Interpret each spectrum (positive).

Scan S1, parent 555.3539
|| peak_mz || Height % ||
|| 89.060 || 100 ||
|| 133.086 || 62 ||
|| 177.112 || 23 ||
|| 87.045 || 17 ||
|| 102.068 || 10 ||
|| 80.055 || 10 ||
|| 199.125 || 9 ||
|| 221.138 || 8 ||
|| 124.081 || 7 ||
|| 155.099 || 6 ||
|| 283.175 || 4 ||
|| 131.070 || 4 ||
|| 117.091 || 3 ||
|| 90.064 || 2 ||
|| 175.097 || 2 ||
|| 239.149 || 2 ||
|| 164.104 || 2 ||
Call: Low-mass fragments fit 133.086 C6H13O3+, 89.060 C4H9O2+. Commonly read as 133.086 (polyethylene glycol unit), 89.060 (polyethylene glycol unit), though other structures fit. Retention time: 5.7 min.

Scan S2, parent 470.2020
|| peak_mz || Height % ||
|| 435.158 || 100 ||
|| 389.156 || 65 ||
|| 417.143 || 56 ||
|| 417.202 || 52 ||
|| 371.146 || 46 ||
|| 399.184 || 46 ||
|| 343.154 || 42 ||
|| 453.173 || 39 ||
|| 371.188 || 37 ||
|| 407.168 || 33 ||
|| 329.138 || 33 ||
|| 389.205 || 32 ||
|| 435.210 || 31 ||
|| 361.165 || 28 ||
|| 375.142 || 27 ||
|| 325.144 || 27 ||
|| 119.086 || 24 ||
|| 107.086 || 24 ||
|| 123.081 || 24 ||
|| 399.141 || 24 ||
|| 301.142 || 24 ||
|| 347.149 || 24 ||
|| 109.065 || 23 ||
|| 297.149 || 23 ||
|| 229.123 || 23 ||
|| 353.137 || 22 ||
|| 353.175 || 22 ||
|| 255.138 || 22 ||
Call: Ion C22H32NO10+, likely [M+NH4]+ of C22H28O10; structure open. Retention time: 5.8 min.
Fragment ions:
107.086 = C8H11+
109.065 = C7H9O+
119.086 = C9H11+
123.081 = C8H11O+
229.123 = C15H17O2+
255.138 = C17H19O2+
297.149 = C19H21O3+ (C3H11NO7 lost)
325.144 = C20H21O4+ (C2H11NO6 lost)
329.138 = C19H21O5+ (C3H11NO5 lost)
343.154 = C20H23O5+ (C2H9NO5 lost)
347.149 = C19H23O6+ (C3H9NO4 lost)
361.165 = C20H25O6+ (C2H7NO4 lost)

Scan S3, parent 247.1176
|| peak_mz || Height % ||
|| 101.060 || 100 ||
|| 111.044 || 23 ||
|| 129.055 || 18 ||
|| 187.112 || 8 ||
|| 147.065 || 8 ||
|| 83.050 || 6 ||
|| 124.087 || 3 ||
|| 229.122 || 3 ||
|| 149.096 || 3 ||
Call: Tentative composition C11H19O6+. Retention time: 5.8 min.
Fragment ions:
83.050 = C5H7O+ (C6H12O5 lost)
101.060 = C5H9O2+ (C6H10O4 lost)
111.044 = C6H7O2+ (C5H12O4 lost)
129.055 = C6H9O3+ (C5H10O3 lost)
147.065 = C6H11O4+ (C5H8O2 lost)

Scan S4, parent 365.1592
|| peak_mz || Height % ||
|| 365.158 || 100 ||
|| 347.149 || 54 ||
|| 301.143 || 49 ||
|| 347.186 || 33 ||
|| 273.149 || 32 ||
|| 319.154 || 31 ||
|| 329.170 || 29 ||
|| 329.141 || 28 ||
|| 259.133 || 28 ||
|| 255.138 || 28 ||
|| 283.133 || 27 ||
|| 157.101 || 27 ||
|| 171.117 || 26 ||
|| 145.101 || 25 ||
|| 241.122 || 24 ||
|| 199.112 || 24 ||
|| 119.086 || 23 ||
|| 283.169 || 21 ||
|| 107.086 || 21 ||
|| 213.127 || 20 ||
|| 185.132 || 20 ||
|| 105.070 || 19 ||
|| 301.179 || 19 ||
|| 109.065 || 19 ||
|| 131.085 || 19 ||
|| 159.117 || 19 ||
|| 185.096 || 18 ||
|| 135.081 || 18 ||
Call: Ion C19H25O7+, likely [M+H]+ of C19H24O7; structure open. Retention time: 5.8 min.
Fragment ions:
105.070 = C8H9+
107.086 = C8H11+
109.065 = C7H9O+
119.086 = C9H11+
131.085 = C10H11+
135.081 = C9H11O+
145.101 = C11H13+
157.101 = C12H13+
159.117 = C12H15+
171.117 = C13H15+ (C6H10O7 lost)
185.096 = C13H13O+ (C6H12O6 lost)
185.132 = C14H17+ (C5H8O7 lost)
199.112 = C14H15O+ (C5H10O6 lost)
213.127 = C15H17O+ (C4H8O6 lost)
241.122 = C16H17O2+ (C3H8O5 lost)
255.138 = C17H19O2+ (C2H6O5 lost)
259.133 = C16H19O3+ (C3H6O4 lost)
273.149 = C17H21O3+ (C2H4O4 lost)
283.133 = C18H19O3+ (CH6O4 lost)
301.143 = C18H21O4+ (CH2O2 + H2O lost)
319.154 = C18H23O5+ (CH2O2 lost)
347.149 = C19H23O6+ (H2O lost)
365.158 = C19H25O7+ precursor

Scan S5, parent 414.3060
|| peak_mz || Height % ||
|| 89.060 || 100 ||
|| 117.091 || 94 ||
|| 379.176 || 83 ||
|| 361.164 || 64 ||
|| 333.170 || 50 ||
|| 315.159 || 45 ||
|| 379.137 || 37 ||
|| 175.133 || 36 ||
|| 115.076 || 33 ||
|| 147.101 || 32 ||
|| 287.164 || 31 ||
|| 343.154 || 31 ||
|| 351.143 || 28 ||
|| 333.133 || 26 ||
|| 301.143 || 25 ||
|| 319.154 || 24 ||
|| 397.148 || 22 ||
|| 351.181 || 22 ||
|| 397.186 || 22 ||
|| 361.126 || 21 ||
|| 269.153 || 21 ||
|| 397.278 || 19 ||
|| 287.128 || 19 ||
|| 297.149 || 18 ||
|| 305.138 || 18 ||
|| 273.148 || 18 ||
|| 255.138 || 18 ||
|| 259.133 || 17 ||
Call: Ion C19H44NO8+, likely [M+NH4]+ of C19H40O8; structure open. Some main peaks are unassigned, so the spectrum may be mixed. Retention time: 5.9 min.

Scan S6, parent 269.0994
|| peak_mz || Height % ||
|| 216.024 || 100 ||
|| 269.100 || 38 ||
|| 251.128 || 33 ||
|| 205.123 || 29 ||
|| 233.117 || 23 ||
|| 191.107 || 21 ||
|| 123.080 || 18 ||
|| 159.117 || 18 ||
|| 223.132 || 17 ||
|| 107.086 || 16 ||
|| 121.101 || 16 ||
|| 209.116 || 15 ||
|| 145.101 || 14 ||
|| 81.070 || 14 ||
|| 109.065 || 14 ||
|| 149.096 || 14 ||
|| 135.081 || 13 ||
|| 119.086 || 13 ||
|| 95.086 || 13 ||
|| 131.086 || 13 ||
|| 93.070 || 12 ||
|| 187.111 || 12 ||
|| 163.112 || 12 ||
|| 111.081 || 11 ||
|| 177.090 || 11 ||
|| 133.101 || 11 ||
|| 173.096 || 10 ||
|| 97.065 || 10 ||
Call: Ion formula C11H18NaO6+; adduct and structure open. Another ion of the same compound would help confirm this. Retention time: 5.9 min.

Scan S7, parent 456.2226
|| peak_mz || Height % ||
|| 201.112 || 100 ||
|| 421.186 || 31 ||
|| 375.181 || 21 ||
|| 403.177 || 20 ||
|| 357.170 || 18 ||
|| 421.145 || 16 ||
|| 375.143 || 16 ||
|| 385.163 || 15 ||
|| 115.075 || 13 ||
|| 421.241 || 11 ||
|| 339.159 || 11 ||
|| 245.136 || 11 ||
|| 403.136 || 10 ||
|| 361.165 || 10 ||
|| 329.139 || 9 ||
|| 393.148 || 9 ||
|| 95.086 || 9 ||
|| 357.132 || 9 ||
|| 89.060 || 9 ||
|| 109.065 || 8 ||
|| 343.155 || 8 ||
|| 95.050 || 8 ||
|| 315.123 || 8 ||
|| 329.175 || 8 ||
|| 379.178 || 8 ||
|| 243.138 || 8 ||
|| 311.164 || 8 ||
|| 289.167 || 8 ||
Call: Ion C22H34NO9+, likely [M+NH4]+ of C22H30O9; structure open. Retention time: 5.9 min.
Fragment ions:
89.060 = C4H9O2+
95.050 = C6H7O+
95.086 = C7H11+
109.065 = C7H9O+
115.075 = C6H11O2+
201.112 = C10H17O4+
243.138 = C16H19O2+
311.164 = C20H23O3+ (C2H11NO6 lost)
329.139 = C19H21O5+ (C3H13NO4 lost)
329.175 = C20H25O4+ (C2H9NO5 lost)
339.159 = C21H23O4+ (CH11NO5 lost)
343.155 = C20H23O5+ (C2H11NO4 lost)
357.170 = C21H25O5+ (CH9NO4 lost)
361.165 = C20H25O6+ (C2H9NO3 lost)
375.181 = C21H27O6+ (CH7NO3 lost)
421.186 = C22H29O8+ (H2O + NH3 lost)

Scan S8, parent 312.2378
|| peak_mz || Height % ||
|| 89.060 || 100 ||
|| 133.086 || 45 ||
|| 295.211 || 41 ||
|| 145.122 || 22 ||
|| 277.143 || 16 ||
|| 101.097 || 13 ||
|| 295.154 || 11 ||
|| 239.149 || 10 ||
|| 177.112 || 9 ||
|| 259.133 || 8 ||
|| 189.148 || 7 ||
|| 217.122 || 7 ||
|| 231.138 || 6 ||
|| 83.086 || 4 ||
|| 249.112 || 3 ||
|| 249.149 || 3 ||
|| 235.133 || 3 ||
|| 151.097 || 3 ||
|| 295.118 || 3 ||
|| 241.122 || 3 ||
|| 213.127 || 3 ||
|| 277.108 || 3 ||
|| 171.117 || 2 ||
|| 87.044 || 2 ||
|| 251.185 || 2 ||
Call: Tentatively 2-[2-[2-[2-(2-butoxyethoxy)ethoxy]ethoxy]ethoxy]ethanol, CCCCOCCOCCOCCOCCOCCO (C14H30O6, [M+NH4]+). Class: Organooxygen compounds. Retention time: 5.9 min.
Fragment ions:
83.086 = C6H11+
89.060 = C4H9O2+
101.097 = C6H13O+
133.086 = C6H13O3+ (C8H21NO3 lost)
145.122 = C8H17O2+ (C6H17NO4 lost)
239.149 = C10H23O6+ (C4H11N lost)
295.211 = C14H31O6+ (NH3 lost)
Candidates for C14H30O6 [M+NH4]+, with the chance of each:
0.63 2-[2-[2-[2-(2-butoxyethoxy)ethoxy]ethoxy]ethoxy]ethanol, CCCCOCCOCCOCCOCCOCCO
0.37 something else

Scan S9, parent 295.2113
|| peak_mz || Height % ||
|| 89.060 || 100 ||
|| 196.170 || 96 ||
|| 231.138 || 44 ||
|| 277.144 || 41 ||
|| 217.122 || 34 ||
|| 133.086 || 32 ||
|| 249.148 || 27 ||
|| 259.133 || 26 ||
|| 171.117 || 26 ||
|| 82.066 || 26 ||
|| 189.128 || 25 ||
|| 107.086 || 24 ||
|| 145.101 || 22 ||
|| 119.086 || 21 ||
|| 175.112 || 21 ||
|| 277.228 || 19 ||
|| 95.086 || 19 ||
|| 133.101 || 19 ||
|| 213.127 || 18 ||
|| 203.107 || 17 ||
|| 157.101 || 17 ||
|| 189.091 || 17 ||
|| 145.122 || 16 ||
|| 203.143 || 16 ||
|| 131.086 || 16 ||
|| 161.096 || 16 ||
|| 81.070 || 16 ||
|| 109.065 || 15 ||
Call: Tentative composition C14H31O6+. Retention time: 5.9 min.

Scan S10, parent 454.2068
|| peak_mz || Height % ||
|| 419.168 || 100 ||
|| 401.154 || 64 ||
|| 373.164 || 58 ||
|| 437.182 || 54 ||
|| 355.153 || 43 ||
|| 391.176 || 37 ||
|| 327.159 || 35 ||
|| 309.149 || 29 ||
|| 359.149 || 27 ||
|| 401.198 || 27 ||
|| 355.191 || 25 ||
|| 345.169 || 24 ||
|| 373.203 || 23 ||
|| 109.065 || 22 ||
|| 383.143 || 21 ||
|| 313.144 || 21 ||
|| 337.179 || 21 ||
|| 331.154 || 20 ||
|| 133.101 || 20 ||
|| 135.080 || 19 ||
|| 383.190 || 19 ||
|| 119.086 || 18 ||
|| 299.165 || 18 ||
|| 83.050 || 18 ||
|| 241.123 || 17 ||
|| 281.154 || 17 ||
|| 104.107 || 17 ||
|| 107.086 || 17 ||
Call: Ion C22H32NO9+, likely [M+NH4]+ of C22H28O9; structure open. Retention time: 5.9 min.
Fragment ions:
83.050 = C5H7O+
107.086 = C8H11+
109.065 = C7H9O+
119.086 = C9H11+
133.101 = C10H13+
135.080 = C9H11O+
241.123 = C16H17O2+
281.154 = C19H21O2+ (C3H11NO7 lost)
299.165 = C19H23O3+ (C3H9NO6 lost)
309.149 = C20H21O3+ (C2H11NO6 lost)
313.144 = C19H21O4+ (C3H11NO5 lost)
327.159 = C20H23O4+ (C2H9NO5 lost)
331.154 = C19H23O5+ (C3H9NO4 lost)
345.169 = C20H25O5+ (C2H7NO4 lost)
359.149 = C20H23O6+ (C2H9NO3 lost)
373.164 = C21H25O6+ (CH7NO3 lost)
391.176 = C21H27O7+ (CH5NO2 lost)
437.182 = C22H29O9+ (NH3 lost)

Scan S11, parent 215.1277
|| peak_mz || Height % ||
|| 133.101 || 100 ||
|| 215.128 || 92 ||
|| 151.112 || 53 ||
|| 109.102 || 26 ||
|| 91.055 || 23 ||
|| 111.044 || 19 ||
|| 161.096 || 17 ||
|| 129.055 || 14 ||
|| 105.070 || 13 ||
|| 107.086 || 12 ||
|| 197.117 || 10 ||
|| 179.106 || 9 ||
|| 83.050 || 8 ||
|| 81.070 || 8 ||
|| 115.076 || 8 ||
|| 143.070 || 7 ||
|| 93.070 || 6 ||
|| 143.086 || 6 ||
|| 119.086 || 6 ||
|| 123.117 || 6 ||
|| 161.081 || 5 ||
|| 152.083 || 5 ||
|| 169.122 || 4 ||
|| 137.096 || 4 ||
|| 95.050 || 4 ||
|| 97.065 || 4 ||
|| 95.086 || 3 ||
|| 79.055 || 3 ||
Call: A weak lead: FA 11:2;O2, C11H18O4, [M+H]+. Retention time: 6.0 min.
Fragment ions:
81.070 = C6H9+ (C5H10O4 lost)
83.050 = C5H7O+ (C6H12O3 lost)
91.055 = C7H7+ (C4H12O4 lost)
93.070 = C7H9+ (C4H10O4 lost)
105.070 = C8H9+ (C3H10O4 lost)
107.086 = C8H11+ (C3H8O4 lost)
109.102 = C8H13+ (C3H6O4 lost)
111.044 = C6H7O2+ (C5H12O2 lost)
115.076 = C6H11O2+ (C5H8O2 lost)
119.086 = C9H11+ (C2H8O4 lost)
123.117 = C9H15+ (C2H4O4 lost)
129.055 = C6H9O3+ (C5H10O lost)
133.101 = C10H13+ (CH6O4 lost)
143.070 = C7H11O3+ (C4H8O lost)
143.086 = C11H11+ (H8O4 lost)
151.112 = C10H15O+ (CH2O2 + H2O lost)
161.081 = C7H13O4+ (C4H6 lost)
161.096 = C11H13O+ (3 H2O lost)
179.106 = C11H15O2+ (2 H2O lost)
197.117 = C11H17O3+ (H2O lost)
215.128 = C11H19O4+ precursor

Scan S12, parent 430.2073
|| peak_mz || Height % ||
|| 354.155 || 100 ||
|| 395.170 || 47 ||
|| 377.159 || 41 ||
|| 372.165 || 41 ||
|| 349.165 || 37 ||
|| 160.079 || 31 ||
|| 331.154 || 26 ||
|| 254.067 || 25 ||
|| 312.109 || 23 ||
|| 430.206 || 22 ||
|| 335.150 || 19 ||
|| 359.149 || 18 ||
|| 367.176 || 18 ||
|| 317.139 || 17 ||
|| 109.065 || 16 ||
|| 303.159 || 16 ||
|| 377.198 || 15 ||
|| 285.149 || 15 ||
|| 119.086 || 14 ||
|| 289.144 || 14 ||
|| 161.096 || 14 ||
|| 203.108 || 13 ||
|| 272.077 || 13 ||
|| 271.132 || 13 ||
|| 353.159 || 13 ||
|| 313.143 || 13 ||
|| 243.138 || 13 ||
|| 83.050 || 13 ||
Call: Tentative composition C20H32NO9+. A better scan would help confirm this. Retention time: 6.0 min.
Fragment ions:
83.050 = C5H7O+
109.065 = C7H9O+
119.086 = C9H11+
161.096 = C11H13O+
203.108 = C13H15O2+
254.067 = C11H12NO6+ (C9H20O3 lost)
271.132 = C17H19O3+ (C3H13NO6 lost)
272.077 = C11H14NO7+ (C9H18O2 lost)
285.149 = C18H21O3+ (C2H11NO6 lost)
289.144 = C17H21O4+ (C3H11NO5 lost)
303.159 = C18H23O4+ (C2H9NO5 lost)
312.109 = C14H18NO7+ (C6H14O2 lost)
313.143 = C19H21O4+ (CH11NO5 lost)
317.139 = C18H21O5+ (C2H11NO4 lost)
331.154 = C19H23O5+ (CH9NO4 lost)
335.150 = C18H23O6+ (C2H9NO3 lost)
349.165 = C19H25O6+ (CH7NO3 lost)
353.159 = C18H25O7+ (C2H7NO2 lost)
354.155 = C17H24NO7+ (C3H8O2 lost)
359.149 = C20H23O6+ (H9NO3 lost)
367.176 = C19H27O7+ (CH5NO2 lost)
372.165 = C17H26NO8+ (C3H6O lost)
377.159 = C20H25O7+ (2 H2O + NH3 lost)
395.170 = C20H27O8+ (H2O + NH3 lost)
430.206 = C20H32NO9+ precursor

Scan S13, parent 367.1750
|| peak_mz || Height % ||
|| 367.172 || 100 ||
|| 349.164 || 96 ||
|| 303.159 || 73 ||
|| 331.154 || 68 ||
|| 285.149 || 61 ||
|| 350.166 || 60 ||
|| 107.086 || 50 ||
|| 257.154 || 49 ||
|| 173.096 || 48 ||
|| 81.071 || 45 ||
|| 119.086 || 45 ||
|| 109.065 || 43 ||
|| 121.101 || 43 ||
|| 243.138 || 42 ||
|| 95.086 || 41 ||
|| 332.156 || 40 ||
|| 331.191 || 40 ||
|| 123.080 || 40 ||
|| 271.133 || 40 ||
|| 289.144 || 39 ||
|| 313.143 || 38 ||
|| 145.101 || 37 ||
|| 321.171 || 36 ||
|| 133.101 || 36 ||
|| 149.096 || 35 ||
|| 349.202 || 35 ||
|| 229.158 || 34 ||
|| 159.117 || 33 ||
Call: Ion C19H27O7+, likely [M+H]+ of C19H26O7; structure open. Retention time: 6.1 min.
Fragment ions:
81.071 = C6H9+
95.086 = C7H11+
107.086 = C8H11+
109.065 = C7H9O+
119.086 = C9H11+
121.101 = C9H13+
123.080 = C8H11O+
133.101 = C10H13+
145.101 = C11H13+
149.096 = C10H13O+
159.117 = C12H15+
173.096 = C12H13O+ (C7H14O6 lost)
229.158 = C16H21O+ (C3H6O6 lost)
243.138 = C16H19O2+ (C3H8O5 lost)
257.154 = C17H21O2+ (C2H6O5 lost)
271.133 = C17H19O3+ (C2H8O4 lost)
285.149 = C18H21O3+ (CH6O4 lost)
289.144 = C17H21O4+ (C2H6O3 lost)
303.159 = C18H23O4+ (CH2O2 + H2O lost)
313.143 = C19H21O4+ (3 H2O lost)
321.171 = C18H25O5+ (CH2O2 lost)
331.154 = C19H23O5+ (2 H2O lost)
367.172 = C19H27O7+ precursor

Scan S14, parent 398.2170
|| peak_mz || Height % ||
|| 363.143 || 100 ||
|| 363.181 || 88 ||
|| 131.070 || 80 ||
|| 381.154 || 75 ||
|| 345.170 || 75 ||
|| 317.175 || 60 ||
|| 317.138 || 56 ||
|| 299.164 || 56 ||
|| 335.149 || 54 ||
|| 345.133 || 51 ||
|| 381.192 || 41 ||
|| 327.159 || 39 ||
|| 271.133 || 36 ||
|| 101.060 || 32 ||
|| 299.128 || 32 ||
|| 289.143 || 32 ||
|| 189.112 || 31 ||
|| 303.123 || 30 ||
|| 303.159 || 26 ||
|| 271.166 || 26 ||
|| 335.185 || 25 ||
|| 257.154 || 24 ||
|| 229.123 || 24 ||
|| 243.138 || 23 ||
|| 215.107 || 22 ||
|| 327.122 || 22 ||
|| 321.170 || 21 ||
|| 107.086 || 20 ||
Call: Ion C20H32NO7+, likely [M+NH4]+ of C20H28O7; structure open. Retention time: 6.1 min.
Fragment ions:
101.060 = C5H9O2+
107.086 = C8H11+
131.070 = C6H11O3+
189.112 = C9H17O4+
215.107 = C14H15O2+ (C6H17NO5 lost)
257.154 = C17H21O2+ (C3H11NO5 lost)
271.133 = C17H19O3+ (C3H13NO4 lost)
289.143 = C17H21O4+ (C3H11NO3 lost)
299.128 = C18H19O4+ (C2H13NO3 lost)
299.164 = C19H23O3+ (CH9NO4 lost)
303.123 = C17H19O5+ (C3H13NO2 lost)
303.159 = C18H23O4+ (C2H9NO3 lost)
317.138 = C18H21O5+ (C2H11NO2 lost)
317.175 = C19H25O4+ (CH7NO3 lost)
321.170 = C18H25O5+ (C2H7NO2 lost)
327.159 = C20H23O4+ (H9NO3 lost)
335.149 = C18H23O6+ (C2H9NO lost)
335.185 = C19H27O5+ (CH5NO2 lost)
345.170 = C20H25O5+ (2 H2O + NH3 lost)
363.181 = C20H27O6+ (H2O + NH3 lost)
381.192 = C20H29O7+ (NH3 lost)

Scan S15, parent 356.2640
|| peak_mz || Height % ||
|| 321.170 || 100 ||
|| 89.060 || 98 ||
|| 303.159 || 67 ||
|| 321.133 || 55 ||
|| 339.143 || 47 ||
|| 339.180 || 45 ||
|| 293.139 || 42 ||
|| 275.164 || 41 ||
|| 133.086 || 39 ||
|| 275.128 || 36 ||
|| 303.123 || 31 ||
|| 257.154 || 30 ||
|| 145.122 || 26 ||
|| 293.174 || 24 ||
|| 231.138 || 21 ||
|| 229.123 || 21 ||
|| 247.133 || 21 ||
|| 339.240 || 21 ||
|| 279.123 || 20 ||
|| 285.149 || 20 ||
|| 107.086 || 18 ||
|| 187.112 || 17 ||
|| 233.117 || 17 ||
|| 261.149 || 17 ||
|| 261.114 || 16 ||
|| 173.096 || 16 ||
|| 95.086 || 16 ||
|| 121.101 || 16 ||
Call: Ion C16H38NO7+, likely [M+NH4]+ of C16H34O7; structure open. Some main peaks are unassigned, so the spectrum may be mixed. Retention time: 6.1 min.

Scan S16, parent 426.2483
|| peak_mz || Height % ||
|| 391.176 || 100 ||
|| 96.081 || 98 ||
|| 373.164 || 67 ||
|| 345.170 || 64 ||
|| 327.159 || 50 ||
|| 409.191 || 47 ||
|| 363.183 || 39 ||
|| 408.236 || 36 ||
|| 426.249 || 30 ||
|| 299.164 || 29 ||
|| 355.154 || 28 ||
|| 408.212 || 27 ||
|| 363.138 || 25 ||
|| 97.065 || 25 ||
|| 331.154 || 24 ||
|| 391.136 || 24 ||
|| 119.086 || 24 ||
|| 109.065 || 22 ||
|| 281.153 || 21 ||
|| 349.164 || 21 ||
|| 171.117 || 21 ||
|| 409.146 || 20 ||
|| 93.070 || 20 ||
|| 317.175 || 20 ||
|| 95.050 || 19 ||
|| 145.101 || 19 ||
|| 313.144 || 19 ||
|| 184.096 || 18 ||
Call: Low-mass fragments fit 171.117 C13H15+, 145.101 C11H13+, 119.086 C9H11+, 109.065 C7H9O+, 97.065 C6H9O+, 96.081 C6H10N+, 95.050 C6H7O+, 93.070 C7H9+. Retention time: 6.1 min.

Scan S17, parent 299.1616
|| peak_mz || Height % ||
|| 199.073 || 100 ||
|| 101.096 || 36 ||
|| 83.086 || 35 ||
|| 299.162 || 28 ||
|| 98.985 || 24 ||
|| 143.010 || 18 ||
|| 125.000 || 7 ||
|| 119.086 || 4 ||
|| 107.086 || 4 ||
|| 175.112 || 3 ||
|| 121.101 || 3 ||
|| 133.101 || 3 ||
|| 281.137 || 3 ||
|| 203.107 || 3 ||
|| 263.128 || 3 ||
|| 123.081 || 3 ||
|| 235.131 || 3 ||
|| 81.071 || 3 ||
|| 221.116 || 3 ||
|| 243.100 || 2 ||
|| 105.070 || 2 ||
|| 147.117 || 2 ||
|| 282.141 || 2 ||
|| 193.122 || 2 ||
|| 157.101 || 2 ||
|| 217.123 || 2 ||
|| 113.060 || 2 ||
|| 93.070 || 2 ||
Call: Tentatively Bis(2-butoxyethyl) hydrogen phosphate, CCCCOCCOP(=O)(O)OCCOCCCC (C12H27O6P, [M+H]+). Class: Organic phosphoric acids and derivatives. Retention time: 6.2 min.
Fragment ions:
83.086 = C6H11+
98.985 = H4O4P+
101.096 = C6H13O+ (C6H15O5P lost)
125.000 = C2H6O4P+ (C10H22O2 lost)
143.010 = C2H8O5P+ (C10H20O lost)
199.073 = C6H16O5P+ (C6H12O lost)
299.162 = C12H28O6P+ precursor
Candidates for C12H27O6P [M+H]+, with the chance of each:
0.60 Bis(2-butoxyethyl) hydrogen phosphate, CCCCOCCOP(=O)(O)OCCOCCCC
0.40 something else

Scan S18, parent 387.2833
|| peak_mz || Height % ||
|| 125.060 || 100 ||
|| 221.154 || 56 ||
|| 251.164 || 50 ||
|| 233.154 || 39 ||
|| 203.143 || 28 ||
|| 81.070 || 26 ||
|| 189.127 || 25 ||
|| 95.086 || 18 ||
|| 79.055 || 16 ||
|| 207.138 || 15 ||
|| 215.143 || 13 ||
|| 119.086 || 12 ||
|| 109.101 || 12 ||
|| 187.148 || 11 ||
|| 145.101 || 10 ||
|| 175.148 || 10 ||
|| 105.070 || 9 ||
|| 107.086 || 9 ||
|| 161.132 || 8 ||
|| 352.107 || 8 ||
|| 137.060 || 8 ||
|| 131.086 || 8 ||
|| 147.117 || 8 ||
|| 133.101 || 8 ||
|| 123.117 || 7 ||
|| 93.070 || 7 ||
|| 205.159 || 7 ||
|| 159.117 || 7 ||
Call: Low-mass fragments fit 161.132 C12H17+, 159.117 C12H15+, 147.117 C11H15+, 145.101 C11H13+, 133.101 C10H13+, 131.086 C10H11+, 125.060 C7H9O2+, 123.117 C9H15+, 119.086 C9H11+, 109.101 C8H13+, 107.086 C8H11+, 105.070 C8H9+, 95.086 C7H11+, 93.070 C7H9+. Retention time: 6.2 min.

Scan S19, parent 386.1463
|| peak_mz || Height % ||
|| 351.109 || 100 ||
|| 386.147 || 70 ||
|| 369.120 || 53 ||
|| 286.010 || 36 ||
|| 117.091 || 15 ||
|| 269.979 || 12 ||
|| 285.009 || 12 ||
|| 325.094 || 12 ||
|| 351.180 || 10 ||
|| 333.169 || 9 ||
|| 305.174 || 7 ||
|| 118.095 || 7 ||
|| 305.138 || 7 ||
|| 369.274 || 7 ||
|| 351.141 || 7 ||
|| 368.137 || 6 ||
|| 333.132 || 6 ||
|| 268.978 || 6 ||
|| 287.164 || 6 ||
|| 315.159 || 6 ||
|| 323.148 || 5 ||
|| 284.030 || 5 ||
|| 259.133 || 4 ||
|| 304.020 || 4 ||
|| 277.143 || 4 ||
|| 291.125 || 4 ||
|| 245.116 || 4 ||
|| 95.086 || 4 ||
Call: Mass differences fit NH3 to 369.120, H2O + NH3 to 351.109. Low-mass fragments fit 117.091 C6H13O2+. Retention time: 6.3 min.

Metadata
Source given for the study: environmental samples
Acquired on: Q Exactive
Preparation in this study: Seawater (400 mL) solid phase extraction on PPL cartridges, eluted with 100% methanol; reverse phase C18 LC-MS/MS on Q Exactive.
Run details: material: seawater dissolved organic matter; setting: nearshore; extract: solid phase extraction (PPL), methanol elution; method: C18 reverse phase, Q Exactive; depth (m): 11
Study: DOM samples from Aruba 2019
